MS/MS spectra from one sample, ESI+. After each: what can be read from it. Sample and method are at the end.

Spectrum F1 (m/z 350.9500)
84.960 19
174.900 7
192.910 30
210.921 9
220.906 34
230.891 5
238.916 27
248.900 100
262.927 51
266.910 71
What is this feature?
Likely inorganic or metal-containing ion. Retention 6.8 min.

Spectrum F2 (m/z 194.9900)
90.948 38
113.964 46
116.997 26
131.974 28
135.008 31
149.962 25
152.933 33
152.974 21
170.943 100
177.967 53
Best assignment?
Likely inorganic or metal-containing ion. Retention 6.7 min.

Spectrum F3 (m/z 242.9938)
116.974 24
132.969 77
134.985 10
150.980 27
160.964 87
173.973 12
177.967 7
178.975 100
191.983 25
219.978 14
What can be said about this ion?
Likely inorganic or metal-containing ion. Retention 6.8 min.

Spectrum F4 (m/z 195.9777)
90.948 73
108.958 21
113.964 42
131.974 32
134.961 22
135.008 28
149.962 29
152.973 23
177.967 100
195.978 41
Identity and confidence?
Likely inorganic or metal-containing ion. Retention 6.8 min.

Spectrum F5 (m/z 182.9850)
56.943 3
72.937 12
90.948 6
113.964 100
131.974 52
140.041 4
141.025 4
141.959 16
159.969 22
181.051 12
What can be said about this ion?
Likely inorganic or metal-containing ion. Retention 6.8 min.

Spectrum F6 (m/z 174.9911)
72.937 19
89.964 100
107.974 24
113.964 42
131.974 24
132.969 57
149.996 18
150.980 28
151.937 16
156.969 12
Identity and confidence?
Likely inorganic or metal-containing ion. Retention 6.8 min.

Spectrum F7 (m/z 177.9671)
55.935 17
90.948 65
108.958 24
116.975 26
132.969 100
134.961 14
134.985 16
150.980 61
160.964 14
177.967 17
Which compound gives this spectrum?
Likely inorganic or metal-containing ion. Retention 6.7 min.

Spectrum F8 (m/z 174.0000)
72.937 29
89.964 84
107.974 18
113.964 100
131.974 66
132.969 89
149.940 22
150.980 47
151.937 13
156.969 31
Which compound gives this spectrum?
Likely inorganic or metal-containing ion. Retention 6.8 min.

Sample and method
Mass spectrometer: Q Exactive
Study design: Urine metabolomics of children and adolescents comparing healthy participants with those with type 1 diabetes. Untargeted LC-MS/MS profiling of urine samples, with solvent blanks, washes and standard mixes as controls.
Run type: blank
Method: C18 RP-UHPLC positive mode, Q Exactive
Study: SEED Grants - - Urine
